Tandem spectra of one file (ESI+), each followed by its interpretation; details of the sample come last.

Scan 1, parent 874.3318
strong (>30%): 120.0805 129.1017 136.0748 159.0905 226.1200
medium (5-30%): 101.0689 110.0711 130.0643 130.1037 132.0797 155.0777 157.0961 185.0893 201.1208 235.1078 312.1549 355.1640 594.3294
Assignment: Fragments with one fitting formula: 120.0805 C8H10N+. Possible markers: 120.0805 (phenylalanine immonium). No formula scored well. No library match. RT = 429 s

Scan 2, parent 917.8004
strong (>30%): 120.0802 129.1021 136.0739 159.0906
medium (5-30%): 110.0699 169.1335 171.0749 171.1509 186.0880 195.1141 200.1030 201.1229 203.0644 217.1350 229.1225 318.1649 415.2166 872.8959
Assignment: Fragments with one fitting formula: 120.0802 C8H10N+. Possible markers: 120.0802 (phenylalanine immonium). No formula scored well. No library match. RT = 432 s

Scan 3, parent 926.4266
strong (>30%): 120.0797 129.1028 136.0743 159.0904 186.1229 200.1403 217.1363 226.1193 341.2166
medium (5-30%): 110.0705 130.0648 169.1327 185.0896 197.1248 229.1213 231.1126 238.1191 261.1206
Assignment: Fragments with one fitting formula: 130.0648 C9H8N+, 129.1028 C6H13N2O+. Possible markers: 130.0648 (indole methylene). No formula scored well. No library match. RT = 433 s

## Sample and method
Organism or sample type: Homo sapiens
Mass spectrometer: maXis
Preparation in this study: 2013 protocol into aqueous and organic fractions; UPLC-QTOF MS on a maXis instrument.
Method: aqueous extract, maXis
Material: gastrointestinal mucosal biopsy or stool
Study: Human dataset
Repository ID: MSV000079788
